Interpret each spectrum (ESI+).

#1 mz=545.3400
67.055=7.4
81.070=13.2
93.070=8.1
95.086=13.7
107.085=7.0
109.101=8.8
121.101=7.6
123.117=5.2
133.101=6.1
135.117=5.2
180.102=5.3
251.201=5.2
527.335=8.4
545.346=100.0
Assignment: By mass alone: 123.117 C9H15+, 109.101 C8H13+, 107.085 C8H11+, 95.086 C7H11+, 93.070 C7H9+, 81.070 C6H9+, 67.055 C5H7+. No confident formula. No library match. Observed at 4.9 min.

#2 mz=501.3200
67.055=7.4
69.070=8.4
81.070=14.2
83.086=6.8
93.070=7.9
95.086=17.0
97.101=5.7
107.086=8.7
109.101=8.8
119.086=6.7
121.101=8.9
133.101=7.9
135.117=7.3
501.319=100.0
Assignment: By mass alone: 119.086 C9H11+, 109.101 C8H13+, 107.086 C8H11+, 97.101 C7H13+, 95.086 C7H11+, 93.070 C7H9+, 83.086 C6H11+, 81.070 C6H9+, 69.070 C5H9+, 67.055 C5H7+. No confident formula. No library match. Observed at 5.1 min.

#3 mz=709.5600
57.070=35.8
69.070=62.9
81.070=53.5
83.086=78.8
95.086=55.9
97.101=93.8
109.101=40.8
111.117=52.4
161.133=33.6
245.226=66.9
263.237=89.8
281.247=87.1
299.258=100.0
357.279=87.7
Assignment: Best ion formula, uncertain: C42H77O8+. This scan alone may not settle the call. Observed at 5.0 min.
Annotated peaks: 357.279 = C24H37O2+; 299.258 = C18H35O3+; 281.247 = C18H33O2+; 263.237 = C18H31O+; 245.226 = C18H29+; 161.133 = C12H17+; 111.117 = C8H15+; 109.101 = C8H13+; 97.101 = C7H13+; 95.086 = C7H11+; 83.086 = C6H11+; 81.070 = C6H9+; 69.070 = C5H9+; 57.070 = C4H9+

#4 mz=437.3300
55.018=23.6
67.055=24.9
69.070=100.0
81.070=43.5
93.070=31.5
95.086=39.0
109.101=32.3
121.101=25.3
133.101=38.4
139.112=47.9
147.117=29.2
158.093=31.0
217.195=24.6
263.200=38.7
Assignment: By mass alone: 147.117 C11H15+, 109.101 C8H13+, 95.086 C7H11+, 93.070 C7H9+, 81.070 C6H9+, 69.070 C5H9+, 67.055 C5H7+, 55.018 C3H3O+. No confident formula. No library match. Observed at 5.1 min.

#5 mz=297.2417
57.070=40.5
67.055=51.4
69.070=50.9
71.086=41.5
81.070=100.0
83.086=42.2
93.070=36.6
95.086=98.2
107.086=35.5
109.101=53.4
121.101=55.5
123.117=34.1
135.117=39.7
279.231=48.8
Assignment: Tentatively the lipid FA 18:1;O2 (C18H34O4, [M+H-H2O]+). Observed at 5.1 min.
Annotated peaks: 279.231 = C18H31O2+ (H2O lost); 123.117 = C9H15+ (C9H18O3 lost); 109.101 = C8H13+ (C10H20O3 lost); 107.086 = C8H11+ (C10H22O3 lost); 95.086 = C7H11+; 93.070 = C7H9+; 83.086 = C6H11+; 81.070 = C6H9+; 71.086 = C5H11+; 69.070 = C5H9+; 67.055 = C5H7+; 57.070 = C4H9+

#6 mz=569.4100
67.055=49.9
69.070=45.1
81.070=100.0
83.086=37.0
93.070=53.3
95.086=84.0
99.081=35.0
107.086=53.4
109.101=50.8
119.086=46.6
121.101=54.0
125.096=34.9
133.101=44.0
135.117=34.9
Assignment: By mass alone: 119.086 C9H11+, 109.101 C8H13+, 107.086 C8H11+, 95.086 C7H11+, 93.070 C7H9+, 83.086 C6H11+, 81.070 C6H9+, 69.070 C5H9+, 67.055 C5H7+. Candidate ion formulas, none certain: C38H53N2O2+ (score 0.11, explains 100%). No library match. Observed at 5.1 min.

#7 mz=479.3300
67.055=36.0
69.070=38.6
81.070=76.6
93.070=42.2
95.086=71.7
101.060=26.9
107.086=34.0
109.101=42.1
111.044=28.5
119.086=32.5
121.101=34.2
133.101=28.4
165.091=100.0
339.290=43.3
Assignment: By mass alone: 119.086 C9H11+, 109.101 C8H13+, 107.086 C8H11+, 95.086 C7H11+, 93.070 C7H9+, 81.070 C6H9+, 69.070 C5H9+, 67.055 C5H7+. Candidate ion formulas, none certain: C27H47N2O3S+ (score 0.26, explains 100%). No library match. Observed at 5.2 min.

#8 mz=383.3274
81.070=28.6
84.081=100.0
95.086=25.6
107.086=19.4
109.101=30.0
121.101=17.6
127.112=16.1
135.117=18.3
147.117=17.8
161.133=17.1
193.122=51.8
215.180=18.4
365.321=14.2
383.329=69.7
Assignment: Candidate ion formulas, none certain: C22H43N2O3+ (score 0.90, explains 91%). If C22H43N2O3+: fragments: 193.122 C12H17O2+, 161.133 C12H17+, 147.117 C11H15+, 127.112 C8H15O+, 109.101 C8H13+, 107.086 C8H11+, 95.086 C7H11+, 84.081 C5H10N+, 81.070 C6H9+. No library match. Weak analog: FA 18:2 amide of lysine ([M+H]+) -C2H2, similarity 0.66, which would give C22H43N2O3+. Observed at 4.9 min.

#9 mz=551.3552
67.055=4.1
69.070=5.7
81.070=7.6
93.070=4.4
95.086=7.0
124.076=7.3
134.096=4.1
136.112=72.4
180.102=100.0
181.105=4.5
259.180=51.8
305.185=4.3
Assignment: By mass alone: 136.112 C9H14N+, 95.086 C7H11+, 81.070 C6H9+, 69.070 C5H9+. No confident formula. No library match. Observed at 4.9 min.

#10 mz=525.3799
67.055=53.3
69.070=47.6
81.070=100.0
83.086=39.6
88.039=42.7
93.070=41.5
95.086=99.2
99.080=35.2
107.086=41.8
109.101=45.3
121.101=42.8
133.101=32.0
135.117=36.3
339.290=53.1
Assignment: By mass alone: 109.101 C8H13+, 107.086 C8H11+, 95.086 C7H11+, 93.070 C7H9+, 88.039 C3H6NO2+, 83.086 C6H11+, 81.070 C6H9+, 69.070 C5H9+, 67.055 C5H7+. No confident formula. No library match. Observed at 5.1 min.

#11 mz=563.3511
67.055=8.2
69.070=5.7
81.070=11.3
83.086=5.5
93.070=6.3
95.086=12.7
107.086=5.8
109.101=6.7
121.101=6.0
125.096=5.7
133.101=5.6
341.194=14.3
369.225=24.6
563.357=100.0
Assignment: By mass alone: 109.101 C8H13+, 107.086 C8H11+, 95.086 C7H11+, 93.070 C7H9+, 83.086 C6H11+, 81.070 C6H9+, 69.070 C5H9+, 67.055 C5H7+. No confident formula. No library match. Observed at 4.9 min.

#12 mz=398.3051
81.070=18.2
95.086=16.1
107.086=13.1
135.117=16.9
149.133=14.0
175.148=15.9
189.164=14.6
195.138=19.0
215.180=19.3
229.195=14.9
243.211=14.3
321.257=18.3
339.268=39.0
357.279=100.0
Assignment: Best ion formula, uncertain: C26H40NO2+. Observed at 5.0 min.
Annotated peaks: 357.279 = C24H37O2+ (C2H3N lost); 339.268 = C24H35O+ (C2H5NO lost); 321.257 = C24H33+ (C2H7NO2 lost); 243.211 = C18H27+ (C8H13NO2 lost); 229.195 = C17H25+ (C9H15NO2 lost); 215.180 = C16H23+ (C10H17NO2 lost); 195.138 = C12H19O2+; 189.164 = C14H21+; 175.148 = C13H19+; 149.133 = C11H17+; 107.086 = C8H11+; 95.086 = C7H11+; 81.070 = C6H9+
Ranked candidates for C26H43NO4 [M+H-2H2O]+: CC(=O)NC1CC2CC(O)CCC2(C)C2CCC3(C)C(C(C)CCC(=O)O)CCC3C12, p=10%; CC(=O)NC1CCC2(C)C(C1)CC(O)C1C2CCC2(C)C(C(C)CCC(=O)O)CCC12 (in silico), p=7%; not listed, p=83%

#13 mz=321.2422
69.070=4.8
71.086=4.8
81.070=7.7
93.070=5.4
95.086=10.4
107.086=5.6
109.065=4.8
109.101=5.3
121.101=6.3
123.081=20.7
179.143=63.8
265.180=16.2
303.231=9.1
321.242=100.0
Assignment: Tentatively the lipid FA 20:4;O (C20H32O3, [M+H]+). Observed at 5.2 min.
Annotated peaks: 321.242 = C20H33O3+ (precursor); 303.231 = C20H31O2+ (H2O lost); 265.180 = C16H25O3+ (C4H8 lost); 179.143 = C12H19O+ (C8H14O2 lost); 123.081 = C8H11O+ (C12H22O2 lost); 109.101 = C8H13+; 109.065 = C7H9O+; 107.086 = C8H11+; 95.086 = C7H11+; 93.070 = C7H9+; 81.070 = C6H9+; 71.086 = C5H11+; 69.070 = C5H9+

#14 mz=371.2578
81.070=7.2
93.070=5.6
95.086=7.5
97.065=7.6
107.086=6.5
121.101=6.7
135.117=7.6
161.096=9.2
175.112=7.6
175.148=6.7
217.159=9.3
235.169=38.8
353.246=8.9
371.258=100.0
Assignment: Likely 3-oxochola-4,6-dien-24-oate, CC(CCC(=O)O)C1CCC2C3C=CC4=CC(=O)CCC4(C)C3CCC12C (C24H34O3, [M+H]+). Class: Steroids and steroid derivatives. Observed at 5.2 min.
Annotated peaks: 371.258 = C24H35O3+ (precursor); 353.246 = C24H33O2+ (H2O lost); 235.169 = C15H23O2+ (C9H12O lost); 217.159 = C15H21O+ (C9H14O2 lost); 175.148 = C13H19+ (C11H16O3 lost); 175.112 = C12H15O+ (C12H20O2 lost); 161.096 = C11H13O+; 107.086 = C8H11+; 97.065 = C6H9O+; 95.086 = C7H11+; 93.070 = C7H9+; 81.070 = C6H9+
Ranked candidates for C24H34O3 [M+H]+: 3-oxochola-4,6-dien-24-oate, CC(CCC(=O)O)C1CCC2C3C=CC4=CC(=O)CCC4(C)C3CCC12C, p=86%; C=CCC1CC2=CC(=O)CCC2(C)C2CCC3(C)C(CC(=O)O)CCC3C12, p=3%; not listed, p=11%

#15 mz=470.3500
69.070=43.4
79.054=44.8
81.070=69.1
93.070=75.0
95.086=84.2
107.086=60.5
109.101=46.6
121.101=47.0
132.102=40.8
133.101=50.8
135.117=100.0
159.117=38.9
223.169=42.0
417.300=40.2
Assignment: By mass alone: 159.117 C12H15+, 109.101 C8H13+, 107.086 C8H11+, 95.086 C7H11+, 93.070 C7H9+, 81.070 C6H9+, 79.054 C6H7+, 69.070 C5H9+. Candidate ion formulas, none certain: C26H48NO6+ (score 0.25, explains 100%). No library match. Observed at 5.0 min.

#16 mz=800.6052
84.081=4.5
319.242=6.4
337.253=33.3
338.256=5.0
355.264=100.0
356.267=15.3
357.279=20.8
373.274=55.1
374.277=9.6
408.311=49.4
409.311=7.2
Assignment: Best ion formula, uncertain: C48H82NO8+. Another ion of the same compound would help confirm this. Observed at 5.0 min.
Annotated peaks: 409.311 = C28H41O2+; 408.311 = C24H42NO4+; 373.274 = C24H37O3+; 357.279 = C24H37O2+; 355.264 = C24H35O2+; 337.253 = C24H33O+; 319.242 = C24H31+

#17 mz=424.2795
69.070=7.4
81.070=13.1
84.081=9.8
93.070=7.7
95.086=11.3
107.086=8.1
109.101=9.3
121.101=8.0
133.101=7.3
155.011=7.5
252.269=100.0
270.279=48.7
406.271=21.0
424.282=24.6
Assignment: Probably LPE O-15:1, C20H42NO6P, as [M+H]+. Observed at 5.1 min.
Annotated peaks: 424.282 = C20H43NO6P+ (precursor); 406.271 = C20H41NO5P+ (H2O lost); 270.279 = C17H36NO+ (C3H7O5P lost); 252.269 = C17H34N+ (C3H9O6P lost); 155.011 = C3H8O5P+; 109.101 = C8H13+; 107.086 = C8H11+; 95.086 = C7H11+; 93.070 = C7H9+; 84.081 = C5H10N+; 81.070 = C6H9+; 69.070 = C5H9+

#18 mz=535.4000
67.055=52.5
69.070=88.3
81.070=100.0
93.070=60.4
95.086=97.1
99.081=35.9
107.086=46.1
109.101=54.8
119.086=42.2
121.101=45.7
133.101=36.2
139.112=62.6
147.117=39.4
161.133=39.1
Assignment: C32H55O6+; most likely C32H54O6 as [M+H]+. No structure assigned. Observed at 5.0 min.
Annotated peaks: 161.133 = C12H17+; 147.117 = C11H15+; 139.112 = C9H15O+; 119.086 = C9H11+; 109.101 = C8H13+; 107.086 = C8H11+; 99.081 = C6H11O+; 95.086 = C7H11+; 93.070 = C7H9+; 81.070 = C6H9+; 69.070 = C5H9+; 67.055 = C5H7+
Ranked candidates for C32H54O6 [M+H]+: C=CC=CC(C)C1OC(=O)CCC=CC(C)C(O)CC(O)C=CC(C)C(O)C(C)CC(C)CCC(O)C1C, p=21%; C=CC=CC(C)C(O)C(C)C1CCC(C)CC(C)C(O)C(C)C=CC(O)CC(O)C(C)C=CCCC(=O)O1, p=3%; not listed, p=76%

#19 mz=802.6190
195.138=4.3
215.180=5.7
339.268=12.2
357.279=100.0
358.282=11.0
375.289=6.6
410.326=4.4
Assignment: Likely ChenoDeoxyCholic acid, CC(CCC(=O)O)C1CCC2C3C(O)CC4CC(O)CCC4(C)C3CCC12C or a close isomer (C24H40O4, [2M+NH4]+). Class: Steroids and steroid derivatives. Another ion of the same compound would help confirm this. Observed at 5.0 min.
Annotated peaks: 410.326 = C24H44NO4+; 375.289 = C24H39O3+; 357.279 = C24H37O2+; 339.268 = C24H35O+; 215.180 = C16H23+; 195.138 = C12H19O2+

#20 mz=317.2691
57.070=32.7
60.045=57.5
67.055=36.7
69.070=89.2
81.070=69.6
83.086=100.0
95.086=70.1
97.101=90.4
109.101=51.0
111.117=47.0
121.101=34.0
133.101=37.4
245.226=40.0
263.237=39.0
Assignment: Likely 9,10-Dihydroxystearic acid, CCCCCCCCC(O)C(O)CCCCCCCC(=O)O or a close isomer (C18H36O4, [M+H]+). Class: Fatty Acyls. Observed at 4.9 min.
Annotated peaks: 263.237 = C18H31O+ (3 H2O lost); 245.226 = C18H29+ (H8O4 lost); 111.117 = C8H15+; 109.101 = C8H13+; 97.101 = C7H13+; 95.086 = C7H11+; 83.086 = C6H11+; 81.070 = C6H9+; 69.070 = C5H9+; 67.055 = C5H7+; 57.070 = C4H9+

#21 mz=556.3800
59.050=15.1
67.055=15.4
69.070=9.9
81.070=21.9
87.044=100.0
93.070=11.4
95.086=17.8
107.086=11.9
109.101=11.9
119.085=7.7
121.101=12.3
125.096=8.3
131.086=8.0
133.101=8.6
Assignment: By mass alone: 131.086 C10H11+, 119.085 C9H11+, 109.101 C8H13+, 107.086 C8H11+, 95.086 C7H11+, 93.070 C7H9+, 87.044 C4H7O2+, 81.070 C6H9+, 69.070 C5H9+, 67.055 C5H7+, 59.050 C3H7O+. Candidate ion formulas, none certain: C37H50NO3+ (score 0.18, explains 100%). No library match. Observed at 5.1 min.

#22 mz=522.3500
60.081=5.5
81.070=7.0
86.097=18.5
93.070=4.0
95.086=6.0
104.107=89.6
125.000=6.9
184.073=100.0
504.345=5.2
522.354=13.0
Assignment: By mass alone: 104.107 C5H14NO+, 95.086 C7H11+, 86.097 C5H12N+, 81.070 C6H9+, 60.081 C3H10N+. Commonly read as 104.107 (choline), though other structures fit. No confident formula. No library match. Observed at 5.2 min.

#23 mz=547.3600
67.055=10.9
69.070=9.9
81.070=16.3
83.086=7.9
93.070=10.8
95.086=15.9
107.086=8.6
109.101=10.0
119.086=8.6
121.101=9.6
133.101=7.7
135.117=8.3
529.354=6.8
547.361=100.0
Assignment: C30H52NaO7+; most likely C30H52O7 as [M+Na]+. No structure assigned. Another ion of the same compound would help confirm this. Observed at 5.1 min.
Annotated peaks: 547.361 = C30H52NaO7+ (precursor); 529.354 = C30H50NaO6+ (H2O lost); 119.086 = C9H11+; 109.101 = C8H13+; 107.086 = C8H11+; 95.086 = C7H11+; 93.070 = C7H9+; 83.086 = C6H11+; 81.070 = C6H9+; 69.070 = C5H9+; 67.055 = C5H7+

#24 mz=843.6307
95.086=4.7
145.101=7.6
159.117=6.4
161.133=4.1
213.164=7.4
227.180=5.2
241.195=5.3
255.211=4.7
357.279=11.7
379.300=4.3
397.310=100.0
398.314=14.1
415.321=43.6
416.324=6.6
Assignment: By mass alone: 159.117 C12H15+, 145.101 C11H13+. No confident formula. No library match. Observed at 5.0 min.

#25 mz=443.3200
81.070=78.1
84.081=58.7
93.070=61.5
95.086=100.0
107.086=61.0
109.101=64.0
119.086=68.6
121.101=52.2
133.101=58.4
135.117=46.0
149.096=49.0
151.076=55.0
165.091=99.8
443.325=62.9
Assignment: Best ion formula, uncertain: C22H43N4O5+. This spectrum alone may not be enough to confirm it. Observed at 5.1 min.
Annotated peaks: 443.325 = C22H43N4O5+ (precursor); 165.091 = C10H13O2+; 151.076 = C9H11O2+; 149.096 = C10H13O+; 119.086 = C9H11+; 109.101 = C8H13+; 107.086 = C8H11+; 95.086 = C7H11+; 93.070 = C7H9+; 84.081 = C5H10N+; 81.070 = C6H9+

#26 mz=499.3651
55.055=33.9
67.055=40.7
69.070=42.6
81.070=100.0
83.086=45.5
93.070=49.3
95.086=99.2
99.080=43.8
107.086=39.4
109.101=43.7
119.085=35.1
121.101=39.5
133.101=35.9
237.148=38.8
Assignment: By mass alone: 119.085 C9H11+, 109.101 C8H13+, 107.086 C8H11+, 95.086 C7H11+, 93.070 C7H9+, 83.086 C6H11+, 81.070 C6H9+, 69.070 C5H9+, 67.055 C5H7+, 55.055 C4H7+. Candidate ion formulas, none certain: C28H51O7+ (score 0.19, explains 100%). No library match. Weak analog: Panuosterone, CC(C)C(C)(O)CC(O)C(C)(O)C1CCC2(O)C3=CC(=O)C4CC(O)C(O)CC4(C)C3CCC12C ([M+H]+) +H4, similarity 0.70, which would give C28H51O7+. Observed at 5.0 min.

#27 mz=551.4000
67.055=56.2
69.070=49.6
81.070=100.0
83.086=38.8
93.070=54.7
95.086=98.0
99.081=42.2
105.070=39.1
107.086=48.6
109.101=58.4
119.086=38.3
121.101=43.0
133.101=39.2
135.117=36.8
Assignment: By mass alone: 119.086 C9H11+, 109.101 C8H13+, 107.086 C8H11+, 105.070 C8H9+, 95.086 C7H11+, 93.070 C7H9+, 83.086 C6H11+, 81.070 C6H9+, 69.070 C5H9+, 67.055 C5H7+. Candidate ion formulas, none certain: C38H51N2O+ (score 0.12, explains 100%). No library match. Observed at 5.1 min.

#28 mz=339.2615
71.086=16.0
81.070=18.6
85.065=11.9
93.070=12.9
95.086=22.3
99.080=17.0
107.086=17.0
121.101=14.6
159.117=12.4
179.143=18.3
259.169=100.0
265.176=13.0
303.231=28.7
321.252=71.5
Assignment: Neutral losses: H2O to 321.252. Candidate ion formulas, none certain: C19H35N2O3+ (score 0.56, explains 78%). If right, neutral C19H34N2O3, [M+H]+. If C19H35N2O3+: peaks explained: 321.252 C19H33N2O2+, 179.143 C12H19O+, 159.117 C12H15+, 107.086 C8H11+, 99.080 C6H11O+, 95.086 C7H11+, 93.070 C7H9+, 85.065 C5H9O+, 81.070 C6H9+, 71.086 C5H11+. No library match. Observed at 4.9 min.

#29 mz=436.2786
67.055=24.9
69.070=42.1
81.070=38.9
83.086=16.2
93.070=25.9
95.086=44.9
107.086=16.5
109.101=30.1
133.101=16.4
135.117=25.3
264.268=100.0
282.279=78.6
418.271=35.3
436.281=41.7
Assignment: Neutral losses: H2O to 418.271. Candidate ion formulas, none certain: C23H38N3O5+ (score 0.56, explains 97%). If right, neutral C23H37N3O5, [M+H]+. If C23H38N3O5+: peaks explained: 418.271 C23H36N3O4+, 264.268 C18H34N+, 109.101 C8H13+, 107.086 C8H11+, 95.086 C7H11+, 93.070 C7H9+, 83.086 C6H11+, 81.070 C6H9+, 69.070 C5H9+, 67.055 C5H7+. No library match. Observed at 5.0 min.

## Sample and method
Source: Homo sapiens
Mass spectrometer: Q Exactive
Sample: method: C18 positive ESI, Q Exactive; extract: ethanol-water (9:1); clinical group: healthy; material: feces
Title: Amerindians UrbanizationGradient
Accession: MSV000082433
